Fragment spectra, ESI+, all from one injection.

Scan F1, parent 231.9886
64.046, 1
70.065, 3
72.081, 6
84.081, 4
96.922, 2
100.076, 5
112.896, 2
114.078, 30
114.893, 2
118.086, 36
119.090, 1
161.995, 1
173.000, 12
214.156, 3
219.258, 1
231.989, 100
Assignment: Unknown. It comes off at 0.3 min.

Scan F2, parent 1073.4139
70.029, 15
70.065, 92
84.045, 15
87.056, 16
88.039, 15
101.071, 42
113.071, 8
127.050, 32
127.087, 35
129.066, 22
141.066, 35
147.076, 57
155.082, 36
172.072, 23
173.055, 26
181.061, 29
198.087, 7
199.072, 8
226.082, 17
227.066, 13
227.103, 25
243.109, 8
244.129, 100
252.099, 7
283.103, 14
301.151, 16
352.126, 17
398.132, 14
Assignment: Fragments with one fitting formula: 173.055 C6H9N2O4+, 172.072 C6H10N3O3+, 155.082 C7H11N2O2+, 147.076 C5H11N2O3+, 141.066 C6H9N2O2+, 129.066 C5H9N2O2+, 127.087 C6H11N2O+, 127.050 C5H7N2O2+, 113.071 C5H9N2O+, 101.071 C4H9N2O+, 88.039 C3H6NO2+, 87.056 C3H7N2O+, 84.045 C4H6NO+, 70.065 C4H8N+, 70.029 C3H4NO+. Often a marker: 70.065 (proline immonium); isomers are possible. It comes off at 0.4 min.

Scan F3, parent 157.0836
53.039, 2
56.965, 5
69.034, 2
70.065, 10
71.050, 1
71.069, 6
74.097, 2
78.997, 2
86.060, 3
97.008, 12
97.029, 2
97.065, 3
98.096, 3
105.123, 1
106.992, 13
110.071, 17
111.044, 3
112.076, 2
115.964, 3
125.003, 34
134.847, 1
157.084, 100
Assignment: Fragments with one fitting formula: 112.076 C6H10NO+, 111.044 C6H7O2+, 110.071 C5H8N3+, 97.029 C5H5O2+, 86.060 C4H8NO+. Often a marker: 110.071 (histidine immonium); isomers are possible. It comes off at 0.8 min.

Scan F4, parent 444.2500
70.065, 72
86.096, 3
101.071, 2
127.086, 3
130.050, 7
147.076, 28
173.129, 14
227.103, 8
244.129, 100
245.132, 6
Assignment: Ranked ion formulas (unconfirmed): C24H34N3O5+ 0.78. Top candidate: [M+H]+ of C24H33N3O5. Under C24H34N3O5+: main product ions: 244.129 C10H18N3O4+, 227.103 C10H15N2O4+, 173.129 C8H17N2O2+, 147.076 C5H11N2O3+, 130.050 C5H8NO3+, 70.065 C4H8N+. It comes off at 0.8 min.

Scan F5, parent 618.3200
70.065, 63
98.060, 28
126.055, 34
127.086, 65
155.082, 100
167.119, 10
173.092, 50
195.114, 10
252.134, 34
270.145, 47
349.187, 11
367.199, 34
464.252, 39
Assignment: Fragments with one fitting formula: 173.092 C7H13N2O3+, 155.082 C7H11N2O2+, 126.055 C6H8NO2+, 98.060 C5H8NO+, 70.065 C4H8N+. Often a marker: 70.065 (proline immonium); isomers are possible. It comes off at 0.9 min.

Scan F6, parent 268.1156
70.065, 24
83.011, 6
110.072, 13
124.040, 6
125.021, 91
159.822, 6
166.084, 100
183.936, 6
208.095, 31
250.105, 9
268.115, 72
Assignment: Best ion formula, uncertain: C11H19NNaO5+. Another ion of the same compound would help confirm this. It comes off at 0.9 min.
Annotated peaks: 70.065 C4H8N+ | 83.011 C2H4NaO2+ | 124.040 C6H6NO2+ | 125.021 C4H6NaO3+ | 166.084 C7H13NNaO2+ | 208.095 C9H15NNaO3+ loss of C2H4O2 | 250.105 C11H17NNaO4+ loss of H2O | 268.115 precursor

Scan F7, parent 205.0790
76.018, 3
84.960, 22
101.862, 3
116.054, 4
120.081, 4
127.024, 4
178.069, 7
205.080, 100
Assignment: Precursor loses HCN to 178.069. Fragments with one fitting formula: 120.081 C8H10N+. Often a marker: 120.081 (phenylalanine immonium); isomers are possible. It comes off at 1.4 min.

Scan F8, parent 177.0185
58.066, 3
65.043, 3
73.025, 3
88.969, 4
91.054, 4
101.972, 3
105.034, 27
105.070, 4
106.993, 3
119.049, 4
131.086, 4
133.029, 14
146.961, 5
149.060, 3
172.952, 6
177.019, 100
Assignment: Best ion formula, uncertain: C9H5O4+. It comes off at 1.6 min.

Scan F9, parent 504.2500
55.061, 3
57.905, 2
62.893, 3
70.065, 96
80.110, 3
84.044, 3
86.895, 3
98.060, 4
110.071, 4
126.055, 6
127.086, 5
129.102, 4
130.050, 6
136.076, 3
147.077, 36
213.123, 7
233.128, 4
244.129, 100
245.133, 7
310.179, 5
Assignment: Fragments with one fitting formula: 147.077 C5H11N2O3+, 130.050 C5H8NO3+, 126.055 C6H8NO2+, 70.065 C4H8N+. Often a marker: 70.065 (proline immonium); isomers are possible. Ranked ion formulas (unconfirmed): C29H34N3O5+ 0.26. It comes off at 2.4 min.

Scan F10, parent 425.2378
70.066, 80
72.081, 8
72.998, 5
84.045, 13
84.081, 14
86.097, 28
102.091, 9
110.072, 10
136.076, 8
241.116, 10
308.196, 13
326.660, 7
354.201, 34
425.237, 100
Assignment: Ion C18H34N4NaO6+, likely [M+Na]+ of C18H34N4O6; structure open. It comes off at 2.5 min.
Annotated peaks: 70.066 C4H8N+ | 72.081 C4H10N+ | 84.045 C4H6NO+ | 84.081 C5H10N+ | 86.097 C5H12N+ | 102.091 C5H12NO+ | 110.072 C5H8N3+ | 136.076 C8H10NO+ | 241.116 C9H18N2NaO4+ | 308.196 C14H27N3NaO3+ | 354.201 C15H29N3NaO5+ loss of C3H5NO | 425.237 precursor

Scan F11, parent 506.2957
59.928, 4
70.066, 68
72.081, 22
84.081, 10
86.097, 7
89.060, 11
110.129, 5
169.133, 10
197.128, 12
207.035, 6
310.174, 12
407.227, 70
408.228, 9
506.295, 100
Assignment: Fragments with one fitting formula: 89.060 C4H9O2+, 86.097 C5H12N+, 84.081 C5H10N+, 72.081 C4H10N+, 70.066 C4H8N+. Often a marker: 89.060 (polyethylene glycol unit), 70.066 (proline immonium); isomers are possible. It comes off at 2.7 min.

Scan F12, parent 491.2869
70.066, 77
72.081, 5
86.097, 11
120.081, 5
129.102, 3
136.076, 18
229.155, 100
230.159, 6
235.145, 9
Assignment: Best ion formula, uncertain: C25H39N4O6+. It comes off at 2.9 min.
Annotated peaks: 70.066 C4H8N+ | 72.081 C4H10N+ | 86.097 C5H12N+ | 120.081 C8H10N+ | 136.076 C8H10NO+ | 229.155 C11H21N2O3+ | 235.145 C13H19N2O2+

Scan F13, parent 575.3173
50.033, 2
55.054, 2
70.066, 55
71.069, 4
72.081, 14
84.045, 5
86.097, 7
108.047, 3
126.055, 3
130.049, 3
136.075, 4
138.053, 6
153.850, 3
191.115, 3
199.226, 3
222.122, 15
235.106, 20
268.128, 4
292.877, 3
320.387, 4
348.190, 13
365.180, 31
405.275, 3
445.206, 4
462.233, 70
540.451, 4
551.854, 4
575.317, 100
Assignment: Tentatively CCC(C)C(NC(=O)C(N)CC(N)=O)C(=O)N1CCCC1C(=O)N1CCCC1C(=O)NC(CC(C)C)C(=O)O or a related isomer (C26H44N6O7, [M+Na]+). Another ion of the same compound would help confirm this. It comes off at 3.0 min.
Annotated peaks: 70.066 C4H8N+ | 72.081 C4H10N+ | 84.045 C4H6NO+ | 86.097 C5H12N+ | 126.055 C6H8NO2+ | 130.049 C5H8NO3+ | 136.075 C8H10NO+ | 138.053 C5H9NNaO2+ | 191.115 C9H16N2NaO+ | 222.122 C9H17N3NaO2+ | 235.106 C10H16N2NaO3+ | 348.190 C16H27N3NaO4+ | 445.206 C20H30N4NaO6+ | 462.233 C20H33N5NaO6+ | 575.317 precursor

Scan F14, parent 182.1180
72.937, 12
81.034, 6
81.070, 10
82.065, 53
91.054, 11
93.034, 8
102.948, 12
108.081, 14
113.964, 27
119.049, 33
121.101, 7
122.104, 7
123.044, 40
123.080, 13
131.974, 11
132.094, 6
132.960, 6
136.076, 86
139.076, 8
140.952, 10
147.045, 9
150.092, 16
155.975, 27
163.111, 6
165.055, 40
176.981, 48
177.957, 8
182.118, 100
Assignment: Ion C10H16NO2+, likely [M+H]+ of C10H15NO2; structure open. It comes off at 3.1 min.
Structure candidates for C10H15NO2 [M+H]+, most likely first: Etilefrine, CCNCC(O)c1cccc(O)c1 (22%) | none of these (78%)
Annotated peaks: 81.034 C5H5O+ | 81.070 C6H9+ | 82.065 C5H8N+ | 91.054 C7H7+ loss of C3H9NO2 | 93.034 C6H5O+ loss of C4H11NO | 108.081 C7H10N+ loss of C3H6O2 | 119.049 C8H7O+ loss of C2H9NO | 121.101 C9H13+ loss of CH3NO2 | 123.044 C7H7O2+ loss of C3H9N | 123.080 C8H11O+ loss of C2H5NO | 136.076 C8H10NO+ loss of C2H6O | 139.076 C8H11O2+ loss of C2H5N | 150.092 C9H12NO+ loss of CH4O | 182.118 precursor

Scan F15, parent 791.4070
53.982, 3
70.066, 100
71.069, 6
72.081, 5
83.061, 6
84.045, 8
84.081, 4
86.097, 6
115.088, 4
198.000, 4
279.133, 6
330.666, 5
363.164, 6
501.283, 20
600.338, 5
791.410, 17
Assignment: Ion C38H56N8NaO9+, likely [M+Na]+ of C38H56N8O9; structure open. Another ion of the same compound would help confirm this. It comes off at 3.2 min.
Annotated peaks: 70.066 C4H8N+ | 72.081 C4H10N+ | 83.061 C4H7N2+ | 84.045 C4H6NO+ | 84.081 C5H10N+ | 86.097 C5H12N+ | 115.088 C5H11N2O+ | 791.410 precursor

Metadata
Organism or sample type: Homo sapiens
Acquired on: Q Exactive
Material: saliva
Time: 16:00 h
Extract: 80% methanol
Study: SEED - Saliva Dataset
Tags: saliva, human, SEED
Repository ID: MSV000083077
